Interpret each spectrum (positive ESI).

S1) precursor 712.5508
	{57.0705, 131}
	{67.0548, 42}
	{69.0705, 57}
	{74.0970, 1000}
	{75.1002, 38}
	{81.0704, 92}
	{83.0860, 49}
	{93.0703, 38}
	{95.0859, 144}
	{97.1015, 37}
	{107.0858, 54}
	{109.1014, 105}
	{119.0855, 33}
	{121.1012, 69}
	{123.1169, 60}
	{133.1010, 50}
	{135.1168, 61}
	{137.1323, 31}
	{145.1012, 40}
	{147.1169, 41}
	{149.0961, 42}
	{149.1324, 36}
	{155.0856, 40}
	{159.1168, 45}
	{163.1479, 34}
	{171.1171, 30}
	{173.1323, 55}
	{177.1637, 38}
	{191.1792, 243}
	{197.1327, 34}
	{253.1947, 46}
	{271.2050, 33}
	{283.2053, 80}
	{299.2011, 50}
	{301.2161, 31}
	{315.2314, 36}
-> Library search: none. Candidate ion formulas, none certain: C44H74NO6+ (87% of fragment height). If C44H74NO6+: main product ions: 299.2011 C20H27O2+, 283.2053 C20H27O+, 253.1947 C19H25+, 191.1792 C14H23+, 109.1014 C8H13+, 107.0858 C8H11+, 95.0859 C7H11+, 83.0860 C6H11+, 81.0704 C6H9+, 69.0705 C5H9+, 67.0548 C5H7+, 57.0705 C4H9+. RT 10.4 min.

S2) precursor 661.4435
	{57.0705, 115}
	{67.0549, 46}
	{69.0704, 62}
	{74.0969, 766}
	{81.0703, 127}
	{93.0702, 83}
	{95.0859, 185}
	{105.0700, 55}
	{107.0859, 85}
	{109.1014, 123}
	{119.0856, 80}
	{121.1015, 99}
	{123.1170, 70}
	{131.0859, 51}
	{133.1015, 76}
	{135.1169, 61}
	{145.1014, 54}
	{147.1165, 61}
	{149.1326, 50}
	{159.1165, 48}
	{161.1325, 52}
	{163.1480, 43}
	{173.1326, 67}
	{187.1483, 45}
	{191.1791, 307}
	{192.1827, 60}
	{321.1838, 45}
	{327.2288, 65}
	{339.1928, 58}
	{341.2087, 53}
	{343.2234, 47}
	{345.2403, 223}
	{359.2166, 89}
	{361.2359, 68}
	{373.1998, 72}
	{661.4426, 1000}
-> C40H62NaO6+; most likely C40H62O6 as [M+Na]+. No structure assigned. This ion alone may not settle the call. Confidence 0.83. RT 10.5 min.
Fragment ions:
- m/z 57.0705 C4H9+
- m/z 67.0549 C5H7+
- m/z 69.0704 C5H9+
- m/z 81.0703 C6H9+
- m/z 93.0702 C7H9+
- m/z 95.0859 C7H11+
- m/z 105.0700 C8H9+
- m/z 107.0859 C8H11+
- m/z 109.1014 C8H13+
- m/z 119.0856 C9H11+
- m/z 149.1326 C11H17+
- m/z 161.1325 C12H17+
- m/z 163.1480 C12H19+
- m/z 187.1483 C14H19+
- m/z 191.1791 C14H23+
- m/z 321.1838 C20H26NaO2+
- m/z 339.1928 C20H28NaO3+
- m/z 341.2087 C20H30NaO3+
- m/z 345.2403 C20H34NaO3+
- m/z 361.2359 C20H34NaO4+
- m/z 373.1998 C20H30NaO5+
- m/z 661.4426 C40H62NaO6+ (precursor)

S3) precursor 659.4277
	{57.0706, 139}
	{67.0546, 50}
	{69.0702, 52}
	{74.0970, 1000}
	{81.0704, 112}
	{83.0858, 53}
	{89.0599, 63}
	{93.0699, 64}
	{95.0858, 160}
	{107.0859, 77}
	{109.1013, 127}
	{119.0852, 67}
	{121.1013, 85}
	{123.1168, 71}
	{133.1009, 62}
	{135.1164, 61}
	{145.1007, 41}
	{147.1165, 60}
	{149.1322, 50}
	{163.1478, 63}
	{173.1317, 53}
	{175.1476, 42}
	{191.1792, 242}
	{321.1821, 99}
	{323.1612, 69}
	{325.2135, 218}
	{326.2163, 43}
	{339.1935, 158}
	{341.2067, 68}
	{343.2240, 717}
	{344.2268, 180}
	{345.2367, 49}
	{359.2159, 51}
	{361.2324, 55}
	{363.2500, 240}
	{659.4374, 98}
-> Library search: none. No formula scored well. Low-mass fragments fit 119.0852 C9H11+, 109.1013 C8H13+, 107.0859 C8H11+, 95.0858 C7H11+, 93.0699 C7H9+, 89.0599 C4H9O2+, 83.0858 C6H11+, 81.0704 C6H9+, 74.0970 C4H12N+, 69.0702 C5H9+. RT 10.5 min.

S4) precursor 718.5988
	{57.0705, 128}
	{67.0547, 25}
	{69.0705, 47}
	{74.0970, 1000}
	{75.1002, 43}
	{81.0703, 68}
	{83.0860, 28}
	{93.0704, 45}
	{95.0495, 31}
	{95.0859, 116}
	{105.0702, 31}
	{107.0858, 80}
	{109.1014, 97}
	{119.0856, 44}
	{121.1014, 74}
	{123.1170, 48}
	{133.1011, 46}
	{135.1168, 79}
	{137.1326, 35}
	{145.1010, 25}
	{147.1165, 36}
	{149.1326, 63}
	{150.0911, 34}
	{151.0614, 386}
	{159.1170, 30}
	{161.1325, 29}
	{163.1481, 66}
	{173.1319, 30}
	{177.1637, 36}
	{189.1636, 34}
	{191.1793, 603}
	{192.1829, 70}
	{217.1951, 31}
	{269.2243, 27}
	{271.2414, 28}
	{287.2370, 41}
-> Tentative composition C44H80NO6+. Confidence 0.59. RT 10.5 min.
Fragment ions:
- m/z 57.0705 C4H9+
- m/z 69.0705 C5H9+
- m/z 81.0703 C6H9+
- m/z 93.0704 C7H9+
- m/z 95.0859 C7H11+
- m/z 107.0858 C8H11+
- m/z 109.1014 C8H13+
- m/z 119.0856 C9H11+
- m/z 149.1326 C11H17+
- m/z 163.1481 C12H19+
- m/z 191.1793 C14H23+
- m/z 287.2370 C20H31O+

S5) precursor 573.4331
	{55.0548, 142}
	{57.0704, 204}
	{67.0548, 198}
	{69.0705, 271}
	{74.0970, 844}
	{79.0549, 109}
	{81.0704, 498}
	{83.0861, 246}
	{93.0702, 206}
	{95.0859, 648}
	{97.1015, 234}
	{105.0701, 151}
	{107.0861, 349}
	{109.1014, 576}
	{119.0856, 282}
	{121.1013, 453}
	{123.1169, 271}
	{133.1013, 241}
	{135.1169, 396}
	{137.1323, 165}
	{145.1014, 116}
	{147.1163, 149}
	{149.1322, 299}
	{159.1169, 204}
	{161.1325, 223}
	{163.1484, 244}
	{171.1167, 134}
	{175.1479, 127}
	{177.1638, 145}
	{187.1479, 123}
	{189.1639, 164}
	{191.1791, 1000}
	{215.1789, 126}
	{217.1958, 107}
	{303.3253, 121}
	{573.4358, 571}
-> C30H62NaO8+; most likely C30H62O8 as [M+Na]+. No structure assigned. This ion alone may not settle the call. Confidence 0.74. RT 10.6 min.
Fragment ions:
- m/z 55.0548 C4H7+
- m/z 57.0704 C4H9+
- m/z 67.0548 C5H7+
- m/z 69.0705 C5H9+
- m/z 79.0549 C6H7+
- m/z 81.0704 C6H9+
- m/z 83.0861 C6H11+
- m/z 93.0702 C7H9+
- m/z 95.0859 C7H11+
- m/z 97.1015 C7H13+
- m/z 105.0701 C8H9+
- m/z 107.0861 C8H11+
- m/z 109.1014 C8H13+
- m/z 119.0856 C9H11+
- m/z 137.1323 C10H17+
- m/z 149.1322 C11H17+
- m/z 161.1325 C12H17+
- m/z 163.1484 C12H19+
- m/z 175.1479 C13H19+
- m/z 177.1638 C13H21+
- m/z 187.1479 C14H19+
- m/z 189.1639 C14H21+
- m/z 191.1791 C14H23+
- m/z 215.1789 C16H23+
- m/z 217.1958 C16H25+
- m/z 573.4358 C30H62NaO8+ (precursor)

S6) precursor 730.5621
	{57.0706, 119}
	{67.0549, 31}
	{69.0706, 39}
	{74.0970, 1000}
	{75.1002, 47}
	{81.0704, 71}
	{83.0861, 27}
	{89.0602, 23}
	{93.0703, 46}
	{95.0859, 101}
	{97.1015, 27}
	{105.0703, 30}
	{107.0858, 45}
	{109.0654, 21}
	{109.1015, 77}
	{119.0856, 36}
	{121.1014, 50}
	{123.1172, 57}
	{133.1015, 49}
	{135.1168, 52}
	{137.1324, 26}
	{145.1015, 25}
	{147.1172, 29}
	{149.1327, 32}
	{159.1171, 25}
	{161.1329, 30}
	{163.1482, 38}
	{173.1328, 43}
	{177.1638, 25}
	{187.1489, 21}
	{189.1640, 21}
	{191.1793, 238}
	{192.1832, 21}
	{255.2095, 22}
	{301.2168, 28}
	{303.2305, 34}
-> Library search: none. No formula scored well. Low-mass fragments fit 109.1015 C8H13+, 95.0859 C7H11+, 81.0704 C6H9+. RT 10.6 min.

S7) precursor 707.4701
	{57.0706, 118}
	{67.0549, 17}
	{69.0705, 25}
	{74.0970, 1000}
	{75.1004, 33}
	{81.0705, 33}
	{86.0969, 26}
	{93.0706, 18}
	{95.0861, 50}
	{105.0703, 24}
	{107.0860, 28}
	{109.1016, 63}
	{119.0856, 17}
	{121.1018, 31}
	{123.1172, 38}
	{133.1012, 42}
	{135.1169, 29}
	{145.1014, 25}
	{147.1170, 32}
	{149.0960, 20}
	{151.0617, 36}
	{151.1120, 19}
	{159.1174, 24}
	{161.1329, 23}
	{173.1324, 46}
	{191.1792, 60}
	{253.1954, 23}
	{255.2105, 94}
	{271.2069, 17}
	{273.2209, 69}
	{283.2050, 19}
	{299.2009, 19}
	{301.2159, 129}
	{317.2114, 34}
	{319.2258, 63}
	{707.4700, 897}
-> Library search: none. No formula scored well. Low-mass fragments fit 109.1016 C8H13+, 95.0861 C7H11+. RT 10.6 min.

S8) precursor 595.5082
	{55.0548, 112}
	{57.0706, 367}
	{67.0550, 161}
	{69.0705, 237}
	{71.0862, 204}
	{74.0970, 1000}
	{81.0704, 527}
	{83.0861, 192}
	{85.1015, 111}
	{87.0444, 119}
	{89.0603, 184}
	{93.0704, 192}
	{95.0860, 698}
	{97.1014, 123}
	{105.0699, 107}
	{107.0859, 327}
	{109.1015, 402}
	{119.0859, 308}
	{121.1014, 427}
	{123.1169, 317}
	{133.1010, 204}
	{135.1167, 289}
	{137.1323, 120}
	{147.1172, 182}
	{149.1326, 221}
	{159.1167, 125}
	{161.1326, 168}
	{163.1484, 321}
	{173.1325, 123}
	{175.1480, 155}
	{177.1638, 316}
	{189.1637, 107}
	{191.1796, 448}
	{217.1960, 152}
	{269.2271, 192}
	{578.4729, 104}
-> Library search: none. No formula scored well. Low-mass fragments fit 163.1484 C12H19+, 161.1326 C12H17+, 149.1326 C11H17+, 137.1323 C10H17+, 119.0859 C9H11+, 109.1015 C8H13+, 107.0859 C8H11+, 105.0699 C8H9+, 97.1014 C7H13+, 95.0860 C7H11+, 93.0704 C7H9+, 89.0603 C4H9O2+, 87.0444 C4H7O2+, 85.1015 C6H13+, 83.0861 C6H11+, 81.0704 C6H9+. RT 10.6 min.

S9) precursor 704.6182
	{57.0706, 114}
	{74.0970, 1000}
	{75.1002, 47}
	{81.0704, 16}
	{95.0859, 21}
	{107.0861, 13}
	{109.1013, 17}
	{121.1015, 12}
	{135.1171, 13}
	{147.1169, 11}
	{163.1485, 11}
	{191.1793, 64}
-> A weak lead: Cer 42:1;O4, C42H83NO5, [M+Na]+. This ion alone may not settle the call. Confidence 0.63. RT 10.6 min.
Fragment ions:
- m/z 57.0706 C4H9+
- m/z 74.0970 C4H12N+
- m/z 191.1793 C14H23+

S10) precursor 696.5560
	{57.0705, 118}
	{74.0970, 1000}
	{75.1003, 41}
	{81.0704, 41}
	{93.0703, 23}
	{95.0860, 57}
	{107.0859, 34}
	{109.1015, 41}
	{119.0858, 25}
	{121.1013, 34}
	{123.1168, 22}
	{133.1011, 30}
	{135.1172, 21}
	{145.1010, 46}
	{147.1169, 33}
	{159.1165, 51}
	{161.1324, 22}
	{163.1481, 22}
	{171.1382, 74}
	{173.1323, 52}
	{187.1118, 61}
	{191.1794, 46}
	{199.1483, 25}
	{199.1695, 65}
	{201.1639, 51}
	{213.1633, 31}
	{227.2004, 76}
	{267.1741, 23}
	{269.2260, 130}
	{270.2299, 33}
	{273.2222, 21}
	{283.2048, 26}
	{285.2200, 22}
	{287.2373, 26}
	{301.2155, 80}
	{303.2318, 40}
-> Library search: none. Candidate ion formulas, none certain: C44H74NO5+ (81% of fragment height). If C44H74NO5+: peaks explained: 269.2260 C20H29+, 227.2004 C14H27O2+, 201.1639 C15H21+, 199.1695 C12H23O2+, 191.1794 C14H23+, 187.1118 C13H15O+, 171.1382 C10H19O2+, 109.1015 C8H13+, 95.0860 C7H11+, 81.0704 C6H9+, 57.0705 C4H9+. RT 10.6 min.

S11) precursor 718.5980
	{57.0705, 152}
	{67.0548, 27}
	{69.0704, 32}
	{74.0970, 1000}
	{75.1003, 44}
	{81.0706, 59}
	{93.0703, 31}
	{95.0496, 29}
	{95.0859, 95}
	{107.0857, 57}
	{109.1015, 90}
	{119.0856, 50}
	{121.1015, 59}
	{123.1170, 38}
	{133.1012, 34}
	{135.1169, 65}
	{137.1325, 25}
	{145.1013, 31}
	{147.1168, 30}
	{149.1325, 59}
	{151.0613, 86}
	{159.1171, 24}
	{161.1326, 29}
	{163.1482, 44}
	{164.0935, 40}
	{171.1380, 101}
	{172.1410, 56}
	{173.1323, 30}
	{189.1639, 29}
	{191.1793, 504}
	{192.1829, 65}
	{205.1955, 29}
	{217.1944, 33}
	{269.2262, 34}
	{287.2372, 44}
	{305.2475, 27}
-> Tentative composition C44H80NO6+. Confidence 0.59. RT 10.6 min.
Fragment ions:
- m/z 57.0705 C4H9+
- m/z 81.0706 C6H9+
- m/z 95.0859 C7H11+
- m/z 107.0857 C8H11+
- m/z 109.1015 C8H13+
- m/z 119.0856 C9H11+
- m/z 149.1325 C11H17+
- m/z 163.1482 C12H19+
- m/z 171.1380 C10H19O2+
- m/z 191.1793 C14H23+
- m/z 287.2372 C20H31O+

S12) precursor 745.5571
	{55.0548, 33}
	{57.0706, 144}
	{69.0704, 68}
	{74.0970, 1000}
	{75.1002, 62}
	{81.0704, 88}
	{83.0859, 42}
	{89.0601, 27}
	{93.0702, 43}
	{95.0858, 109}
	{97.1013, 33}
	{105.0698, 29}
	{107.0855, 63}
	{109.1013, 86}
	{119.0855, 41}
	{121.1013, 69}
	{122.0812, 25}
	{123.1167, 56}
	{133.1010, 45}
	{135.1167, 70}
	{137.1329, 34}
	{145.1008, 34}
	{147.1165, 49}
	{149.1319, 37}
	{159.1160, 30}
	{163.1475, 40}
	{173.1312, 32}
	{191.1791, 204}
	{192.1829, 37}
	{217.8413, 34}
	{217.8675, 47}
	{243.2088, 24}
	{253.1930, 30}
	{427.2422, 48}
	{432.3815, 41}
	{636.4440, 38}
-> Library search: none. No formula scored well. Low-mass fragments fit 109.1013 C8H13+, 107.0855 C8H11+, 95.0858 C7H11+, 81.0704 C6H9+, 69.0704 C5H9+. RT 10.7 min.

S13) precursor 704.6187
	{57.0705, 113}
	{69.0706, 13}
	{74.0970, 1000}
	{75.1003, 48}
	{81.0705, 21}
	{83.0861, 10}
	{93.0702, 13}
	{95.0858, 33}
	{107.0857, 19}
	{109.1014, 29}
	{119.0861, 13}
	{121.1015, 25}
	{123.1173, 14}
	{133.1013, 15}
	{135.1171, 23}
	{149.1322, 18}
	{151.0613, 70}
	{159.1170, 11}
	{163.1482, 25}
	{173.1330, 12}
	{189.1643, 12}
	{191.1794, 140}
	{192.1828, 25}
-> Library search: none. Candidate ion formulas, none certain: C44H82NO5+ (74% of fragment height). If C44H82NO5+: fragments: 191.1794 C14H23+, 57.0705 C4H9+. RT 10.7 min.

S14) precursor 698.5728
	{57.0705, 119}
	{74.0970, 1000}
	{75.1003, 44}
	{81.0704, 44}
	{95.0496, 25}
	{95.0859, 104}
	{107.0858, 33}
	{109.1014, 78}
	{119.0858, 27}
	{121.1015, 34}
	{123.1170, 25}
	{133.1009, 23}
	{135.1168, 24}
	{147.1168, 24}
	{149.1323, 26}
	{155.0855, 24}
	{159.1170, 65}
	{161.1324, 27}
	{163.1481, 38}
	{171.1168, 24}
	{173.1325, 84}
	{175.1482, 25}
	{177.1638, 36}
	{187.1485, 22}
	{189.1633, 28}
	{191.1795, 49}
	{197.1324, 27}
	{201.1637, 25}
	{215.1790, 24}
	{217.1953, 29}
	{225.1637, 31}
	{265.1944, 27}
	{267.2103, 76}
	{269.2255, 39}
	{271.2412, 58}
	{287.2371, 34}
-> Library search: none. Candidate ion formulas, none certain: C44H76NO5+ (78% of fragment height). Low-mass fragments fit 109.1014 C8H13+, 95.0859 C7H11+, 74.0970 C4H12N+. RT 10.7 min.

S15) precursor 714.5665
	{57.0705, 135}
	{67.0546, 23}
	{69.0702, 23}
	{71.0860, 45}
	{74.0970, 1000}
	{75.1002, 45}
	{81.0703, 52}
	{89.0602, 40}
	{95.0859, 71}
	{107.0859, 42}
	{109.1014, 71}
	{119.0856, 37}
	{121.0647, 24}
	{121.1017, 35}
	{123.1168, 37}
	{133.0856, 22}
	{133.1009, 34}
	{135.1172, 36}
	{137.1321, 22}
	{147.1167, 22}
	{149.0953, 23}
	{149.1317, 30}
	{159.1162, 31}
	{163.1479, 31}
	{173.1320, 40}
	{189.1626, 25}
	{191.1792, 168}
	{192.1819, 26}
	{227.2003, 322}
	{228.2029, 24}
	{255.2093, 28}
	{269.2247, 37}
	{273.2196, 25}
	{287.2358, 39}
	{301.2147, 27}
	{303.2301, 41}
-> Tentative composition C44H76NO6+. Confidence 0.60. RT 10.7 min.
Fragment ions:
- m/z 57.0705 C4H9+
- m/z 71.0860 C5H11+
- m/z 81.0703 C6H9+
- m/z 95.0859 C7H11+
- m/z 107.0859 C8H11+
- m/z 109.1014 C8H13+
- m/z 191.1792 C14H23+
- m/z 227.2003 C14H27O2+

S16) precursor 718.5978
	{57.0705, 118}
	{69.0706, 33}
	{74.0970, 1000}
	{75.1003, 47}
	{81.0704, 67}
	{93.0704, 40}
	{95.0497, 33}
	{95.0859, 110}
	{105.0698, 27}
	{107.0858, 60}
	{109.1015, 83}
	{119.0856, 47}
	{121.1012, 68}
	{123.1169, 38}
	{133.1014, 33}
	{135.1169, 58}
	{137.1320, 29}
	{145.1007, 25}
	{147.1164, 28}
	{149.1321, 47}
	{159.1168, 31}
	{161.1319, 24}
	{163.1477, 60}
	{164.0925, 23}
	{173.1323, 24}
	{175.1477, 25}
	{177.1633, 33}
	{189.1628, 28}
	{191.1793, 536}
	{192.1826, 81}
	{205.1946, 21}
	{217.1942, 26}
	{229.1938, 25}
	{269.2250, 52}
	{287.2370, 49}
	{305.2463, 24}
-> Tentative composition C44H80NO6+. Confidence 0.59. RT 10.7 min.
Fragment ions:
- m/z 57.0705 C4H9+
- m/z 81.0704 C6H9+
- m/z 93.0704 C7H9+
- m/z 95.0859 C7H11+
- m/z 107.0858 C8H11+
- m/z 109.1015 C8H13+
- m/z 119.0856 C9H11+
- m/z 149.1321 C11H17+
- m/z 163.1477 C12H19+
- m/z 191.1793 C14H23+
- m/z 287.2370 C20H31O+

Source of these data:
Source given for the study: environmental samples
MS platform: Q Exactive HF
Preparation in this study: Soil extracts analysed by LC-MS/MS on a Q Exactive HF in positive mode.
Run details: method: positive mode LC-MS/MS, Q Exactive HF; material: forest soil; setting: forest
Project: Tuebingen Forest Soil Meta-Metabolome
Accession: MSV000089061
